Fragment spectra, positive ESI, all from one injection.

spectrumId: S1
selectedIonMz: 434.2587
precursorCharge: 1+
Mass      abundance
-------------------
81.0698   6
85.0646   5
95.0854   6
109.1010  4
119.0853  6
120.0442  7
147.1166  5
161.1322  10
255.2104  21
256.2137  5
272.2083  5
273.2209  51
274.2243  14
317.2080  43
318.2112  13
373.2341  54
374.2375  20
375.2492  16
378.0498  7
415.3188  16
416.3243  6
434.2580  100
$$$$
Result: Likely formula C23H38O6 ([M+Na]+, ion C23H38NaO6+). The selected precursor is its M+1 isotope peak. tR 6.9 min.

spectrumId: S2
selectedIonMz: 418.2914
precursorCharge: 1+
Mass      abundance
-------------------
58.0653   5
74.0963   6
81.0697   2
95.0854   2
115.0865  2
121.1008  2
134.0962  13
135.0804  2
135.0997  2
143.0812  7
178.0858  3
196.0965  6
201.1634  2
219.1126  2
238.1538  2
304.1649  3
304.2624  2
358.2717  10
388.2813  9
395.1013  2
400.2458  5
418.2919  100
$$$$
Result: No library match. No formula scored well. Neutral losses: CH2O to 388.2813, C2H4O2 to 358.2717. Low-mass fragments fit 143.0812 C6H11N2O2+, 135.0804 C9H11O+, 134.0962 C9H12N+, 115.0865 C5H11N2O+, 95.0854 C7H11+, 81.0697 C6H9+, 74.0963 C4H12N+, 58.0653 C3H8N+. tR 7.4 min.

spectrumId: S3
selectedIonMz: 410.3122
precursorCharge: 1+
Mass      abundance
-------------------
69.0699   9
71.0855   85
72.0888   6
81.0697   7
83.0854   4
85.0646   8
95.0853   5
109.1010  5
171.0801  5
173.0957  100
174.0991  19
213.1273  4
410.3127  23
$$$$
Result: Ion formula C28H41O2+; adduct and structure open. The selected precursor is its M+1 isotope peak. tR 7.5 min.

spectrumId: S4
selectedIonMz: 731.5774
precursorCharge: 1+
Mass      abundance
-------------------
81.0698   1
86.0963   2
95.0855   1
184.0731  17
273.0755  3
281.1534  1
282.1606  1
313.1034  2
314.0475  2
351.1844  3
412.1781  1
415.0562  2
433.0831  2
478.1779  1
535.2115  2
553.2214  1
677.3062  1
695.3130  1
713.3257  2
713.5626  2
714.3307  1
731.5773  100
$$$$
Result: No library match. No formula scored well. Low-mass fragments fit 95.0855 C7H11+, 86.0963 C5H12N+, 81.0698 C6H9+. tR 6.8 min.

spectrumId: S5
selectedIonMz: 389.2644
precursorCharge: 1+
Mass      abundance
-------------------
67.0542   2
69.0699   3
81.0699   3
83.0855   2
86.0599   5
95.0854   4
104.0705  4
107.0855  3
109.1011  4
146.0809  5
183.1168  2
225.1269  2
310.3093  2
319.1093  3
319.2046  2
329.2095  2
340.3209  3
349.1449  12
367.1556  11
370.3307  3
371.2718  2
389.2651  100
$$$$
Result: Ion formula probably C22H38NaO4+. Another ion of the same compound would help confirm this. tR 6.8 min.

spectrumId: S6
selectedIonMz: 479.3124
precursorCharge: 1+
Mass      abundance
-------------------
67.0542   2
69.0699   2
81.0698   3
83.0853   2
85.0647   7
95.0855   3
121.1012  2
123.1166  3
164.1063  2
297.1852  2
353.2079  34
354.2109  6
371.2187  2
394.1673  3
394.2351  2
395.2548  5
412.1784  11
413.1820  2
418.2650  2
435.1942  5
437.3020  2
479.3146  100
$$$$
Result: Likely formula C29H44O4 ([M+Na]+, ion C29H44NaO4+). tR 7.6 min.
Peaks:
479.3146 precursor
437.3020 C27H42NaO3+ (loss of C2H2O)
395.2548 C24H36NaO3+ (loss of C5H8O)
371.2187 C21H32NaO4+
353.2079 C21H30NaO3+
297.1852 C20H25O2+
123.1166 C9H15+
95.0855 C7H11+
85.0647 C5H9O+
83.0853 C6H11+
81.0698 C6H9+
69.0699 C5H9+
67.0542 C5H7+

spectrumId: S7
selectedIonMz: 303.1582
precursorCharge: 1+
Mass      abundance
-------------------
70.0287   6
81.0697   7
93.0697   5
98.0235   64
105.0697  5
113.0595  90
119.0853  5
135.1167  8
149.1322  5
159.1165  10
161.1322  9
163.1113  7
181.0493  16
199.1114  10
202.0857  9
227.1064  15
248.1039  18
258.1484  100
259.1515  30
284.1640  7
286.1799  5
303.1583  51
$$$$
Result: Likely formula C18H22O4 ([M+H]+, ion C18H23O4+). tR 7.3 min.

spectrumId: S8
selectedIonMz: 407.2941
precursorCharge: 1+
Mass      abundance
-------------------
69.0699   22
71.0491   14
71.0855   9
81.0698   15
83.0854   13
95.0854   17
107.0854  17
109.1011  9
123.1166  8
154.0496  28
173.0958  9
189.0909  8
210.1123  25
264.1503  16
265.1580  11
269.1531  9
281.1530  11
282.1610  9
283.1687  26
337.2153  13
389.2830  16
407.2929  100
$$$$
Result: Likely formula C28H38O2 ([M+H]+, ion C28H39O2+). tR 6.9 min.
Peaks:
407.2929 precursor
389.2830 C28H37O+ (loss of H2O)
337.2153 C23H29O2+ (loss of C5H10)
283.1687 C19H23O2+
282.1610 C19H22O2+•
281.1530 C19H21O2+
269.1531 C18H21O2+
265.1580 C19H21O+
264.1503 C19H20O+•
189.0909 C12H13O2+
173.0958 C12H13O+
123.1166 C9H15+
109.1011 C8H13+
107.0854 C8H11+
95.0854 C7H11+
83.0854 C6H11+
81.0698 C6H9+
71.0855 C5H11+
71.0491 C4H7O+
69.0699 C5H9+

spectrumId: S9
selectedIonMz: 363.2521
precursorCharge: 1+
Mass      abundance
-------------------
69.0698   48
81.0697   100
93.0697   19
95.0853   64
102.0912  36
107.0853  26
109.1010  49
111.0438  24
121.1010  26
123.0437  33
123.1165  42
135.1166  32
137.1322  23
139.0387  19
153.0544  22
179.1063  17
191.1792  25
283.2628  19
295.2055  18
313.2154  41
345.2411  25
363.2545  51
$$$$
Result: Likely formula C22H34O4 ([M+H]+, ion C22H35O4+). tR 7.0 min.
Peaks:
363.2545 precursor
345.2411 C22H33O3+ (loss of H2O)
313.2154 C21H29O2+ (loss of CH6O2)
295.2055 C21H27O+ (loss of CH8O3)
191.1792 C14H23+
179.1063 C11H15O2+
153.0544 C8H9O3+
139.0387 C7H7O3+
137.1322 C10H17+
135.1166 C10H15+
123.1165 C9H15+
123.0437 C7H7O2+
111.0438 C6H7O2+
109.1010 C8H13+
107.0853 C8H11+
95.0853 C7H11+
93.0697 C7H9+
81.0697 C6H9+
69.0698 C5H9+

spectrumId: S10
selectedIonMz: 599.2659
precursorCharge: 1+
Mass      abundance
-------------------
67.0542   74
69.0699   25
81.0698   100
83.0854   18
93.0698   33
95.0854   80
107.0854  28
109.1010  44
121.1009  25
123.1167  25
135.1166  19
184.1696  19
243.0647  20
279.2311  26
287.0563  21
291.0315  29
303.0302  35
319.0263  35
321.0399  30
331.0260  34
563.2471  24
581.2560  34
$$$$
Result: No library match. Tentative formulas, best first: C24H43N2O15+ 0.46. Neutral losses: H2O to 581.2560. Low-mass fragments fit 135.1166 C10H15+, 123.1167 C9H15+, 109.1010 C8H13+, 107.0854 C8H11+, 95.0854 C7H11+, 93.0698 C7H9+, 83.0854 C6H11+, 81.0698 C6H9+, 69.0699 C5H9+, 67.0542 C5H7+. tR 6.9 min.

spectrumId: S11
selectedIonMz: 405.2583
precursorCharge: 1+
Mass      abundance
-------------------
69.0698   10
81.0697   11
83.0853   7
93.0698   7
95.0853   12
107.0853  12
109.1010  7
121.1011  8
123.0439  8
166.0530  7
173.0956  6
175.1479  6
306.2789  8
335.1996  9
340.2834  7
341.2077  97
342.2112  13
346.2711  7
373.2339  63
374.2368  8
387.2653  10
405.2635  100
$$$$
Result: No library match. No formula scored well. Low-mass fragments fit 123.0439 C7H7O2+, 109.1010 C8H13+, 107.0853 C8H11+, 95.0853 C7H11+, 93.0698 C7H9+, 83.0853 C6H11+, 81.0697 C6H9+, 69.0698 C5H9+. tR 7.0 min.

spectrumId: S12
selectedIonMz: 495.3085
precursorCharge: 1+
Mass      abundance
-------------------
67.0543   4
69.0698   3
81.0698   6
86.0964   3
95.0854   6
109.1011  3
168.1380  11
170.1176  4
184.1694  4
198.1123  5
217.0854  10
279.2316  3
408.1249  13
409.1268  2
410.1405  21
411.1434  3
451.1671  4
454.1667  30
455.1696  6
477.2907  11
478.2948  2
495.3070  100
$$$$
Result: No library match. No formula scored well. Low-mass fragments fit 170.1176 C9H16NO2+, 168.1380 C10H18NO+, 109.1011 C8H13+, 95.0854 C7H11+, 86.0964 C5H12N+, 81.0698 C6H9+, 69.0698 C5H9+, 67.0543 C5H7+. tR 7.4 min.

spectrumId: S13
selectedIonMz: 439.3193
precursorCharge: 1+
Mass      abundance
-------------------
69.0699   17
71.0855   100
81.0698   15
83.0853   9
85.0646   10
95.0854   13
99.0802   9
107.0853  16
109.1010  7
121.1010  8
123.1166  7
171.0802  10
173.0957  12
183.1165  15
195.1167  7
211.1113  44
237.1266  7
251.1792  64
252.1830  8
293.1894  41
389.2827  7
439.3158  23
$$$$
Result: Ion formula probably C29H43O3+. This spectrum alone may not be enough to confirm it. tR 7.2 min.
Peaks:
439.3158 precursor
389.2827 C28H37O+ (loss of CH6O2)
293.1894 C21H25O+
251.1792 C19H23+
237.1266 C17H17O+
211.1113 C15H15O+
195.1167 C15H15+
183.1165 C14H15+
173.0957 C12H13O+
171.0802 C12H11O+
123.1166 C9H15+
109.1010 C8H13+
107.0853 C8H11+
99.0802 C6H11O+
95.0854 C7H11+
85.0646 C5H9O+
83.0853 C6H11+
81.0698 C6H9+
71.0855 C5H11+
69.0699 C5H9+

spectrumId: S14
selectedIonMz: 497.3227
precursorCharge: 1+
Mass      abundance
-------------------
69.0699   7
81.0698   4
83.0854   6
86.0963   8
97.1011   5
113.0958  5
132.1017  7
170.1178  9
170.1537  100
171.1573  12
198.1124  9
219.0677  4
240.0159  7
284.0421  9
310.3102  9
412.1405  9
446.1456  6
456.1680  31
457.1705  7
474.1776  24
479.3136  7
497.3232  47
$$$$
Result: Ion formula probably C29H46NaO5+. Another ion of the same compound would help confirm this. tR 7.6 min.

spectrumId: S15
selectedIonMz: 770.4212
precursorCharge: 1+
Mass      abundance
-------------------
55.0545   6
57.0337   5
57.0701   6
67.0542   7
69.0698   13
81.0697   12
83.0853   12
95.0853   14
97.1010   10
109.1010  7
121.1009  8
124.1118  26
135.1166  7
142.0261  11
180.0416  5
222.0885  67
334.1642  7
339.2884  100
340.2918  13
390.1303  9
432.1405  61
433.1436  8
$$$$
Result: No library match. No formula scored well. Low-mass fragments fit 135.1166 C10H15+, 124.1118 C8H14N+, 109.1010 C8H13+, 97.1010 C7H13+, 95.0853 C7H11+, 83.0853 C6H11+, 81.0697 C6H9+, 69.0698 C5H9+, 67.0542 C5H7+, 57.0701 C4H9+, 57.0337 C3H5O+, 55.0545 C4H7+. tR 7.0 min.

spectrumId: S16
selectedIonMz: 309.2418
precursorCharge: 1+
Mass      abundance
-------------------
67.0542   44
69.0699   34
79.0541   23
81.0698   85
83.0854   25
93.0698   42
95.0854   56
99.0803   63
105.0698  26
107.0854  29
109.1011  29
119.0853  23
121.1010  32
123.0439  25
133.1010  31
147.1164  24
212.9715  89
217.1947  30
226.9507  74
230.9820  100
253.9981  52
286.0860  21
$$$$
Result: Ion formula C19H33O3+; adduct and structure open. tR 7.0 min.
Peaks:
217.1947 C16H25+ (loss of C3H8O3)
147.1164 C11H15+
133.1010 C10H13+
123.0439 C7H7O2+
119.0853 C9H11+
109.1011 C8H13+
107.0854 C8H11+
105.0698 C8H9+
99.0803 C6H11O+
95.0854 C7H11+
93.0698 C7H9+
83.0854 C6H11+
81.0698 C6H9+
79.0541 C6H7+
69.0699 C5H9+
67.0542 C5H7+

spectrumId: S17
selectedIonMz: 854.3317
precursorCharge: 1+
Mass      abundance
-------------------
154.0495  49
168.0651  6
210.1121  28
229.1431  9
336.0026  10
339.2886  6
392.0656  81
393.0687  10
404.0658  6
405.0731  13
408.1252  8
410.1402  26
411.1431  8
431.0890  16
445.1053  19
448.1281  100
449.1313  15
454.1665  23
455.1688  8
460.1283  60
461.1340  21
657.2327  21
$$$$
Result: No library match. No formula scored well. Low-mass fragments fit 168.0651 C8H10NO3+, 154.0495 C7H8NO3+. tR 7.5 min.

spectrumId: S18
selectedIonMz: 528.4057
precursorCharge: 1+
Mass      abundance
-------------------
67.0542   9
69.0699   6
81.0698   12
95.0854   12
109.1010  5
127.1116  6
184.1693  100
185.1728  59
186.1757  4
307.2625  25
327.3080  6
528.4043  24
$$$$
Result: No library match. No formula scored well. Low-mass fragments fit 127.1116 C8H15O+, 109.1010 C8H13+, 95.0854 C7H11+, 81.0698 C6H9+, 69.0699 C5H9+, 67.0542 C5H7+. tR 7.3 min.

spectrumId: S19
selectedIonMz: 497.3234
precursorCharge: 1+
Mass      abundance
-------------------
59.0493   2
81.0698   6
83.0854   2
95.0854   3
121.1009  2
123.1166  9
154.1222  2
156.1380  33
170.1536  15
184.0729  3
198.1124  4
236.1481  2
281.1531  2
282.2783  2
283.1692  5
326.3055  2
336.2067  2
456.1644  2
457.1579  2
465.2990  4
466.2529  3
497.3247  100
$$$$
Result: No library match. No formula scored well. Low-mass fragments fit 170.1536 C10H20NO+, 156.1380 C9H18NO+, 154.1222 C9H16NO+, 123.1166 C9H15+, 95.0854 C7H11+, 83.0854 C6H11+, 81.0698 C6H9+, 59.0493 C3H7O+. tR 6.8 min.

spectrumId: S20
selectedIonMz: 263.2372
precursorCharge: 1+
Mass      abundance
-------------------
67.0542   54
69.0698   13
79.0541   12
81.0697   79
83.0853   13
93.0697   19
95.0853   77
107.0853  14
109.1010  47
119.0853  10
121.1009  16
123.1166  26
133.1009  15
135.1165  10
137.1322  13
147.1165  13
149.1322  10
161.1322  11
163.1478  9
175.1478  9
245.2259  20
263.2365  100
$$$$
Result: Ion formula C18H31O+; adduct and structure open. tR 7.1 min.
Peaks:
263.2365 precursor
245.2259 C18H29+ (loss of H2O)
175.1478 C13H19+ (loss of C5H12O)
163.1478 C12H19+
161.1322 C12H17+
149.1322 C11H17+
147.1165 C11H15+
137.1322 C10H17+
135.1165 C10H15+
133.1009 C10H13+
123.1166 C9H15+
119.0853 C9H11+
109.1010 C8H13+
107.0853 C8H11+
95.0853 C7H11+
93.0697 C7H9+
83.0853 C6H11+
81.0697 C6H9+
79.0541 C6H7+
69.0698 C5H9+
67.0542 C5H7+

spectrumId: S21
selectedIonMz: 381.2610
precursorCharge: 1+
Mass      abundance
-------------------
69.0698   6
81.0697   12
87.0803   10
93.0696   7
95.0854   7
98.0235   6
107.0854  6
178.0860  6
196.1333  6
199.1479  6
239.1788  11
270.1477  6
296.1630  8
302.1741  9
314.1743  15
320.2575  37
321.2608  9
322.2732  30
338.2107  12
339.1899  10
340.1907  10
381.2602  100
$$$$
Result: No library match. No formula scored well. Low-mass fragments fit 107.0854 C8H11+, 98.0235 C4H4NO2+, 95.0854 C7H11+, 93.0696 C7H9+, 87.0803 C5H11O+, 81.0697 C6H9+, 69.0698 C5H9+. tR 6.8 min.

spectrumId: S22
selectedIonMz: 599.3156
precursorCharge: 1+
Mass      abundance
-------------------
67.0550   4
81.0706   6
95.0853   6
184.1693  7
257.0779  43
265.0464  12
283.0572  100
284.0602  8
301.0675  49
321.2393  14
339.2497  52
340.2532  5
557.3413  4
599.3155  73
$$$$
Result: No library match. No formula scored well. Low-mass fragments fit 95.0853 C7H11+. tR 7.3 min.

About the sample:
Species: Alternaria
Acquired on: Q Exactive
Extract: ethyl acetate
Method: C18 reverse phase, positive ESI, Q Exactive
Material: fungal culture extract
Time: 3 weeks
Project: Chemical and Genetic Fungal Diversity
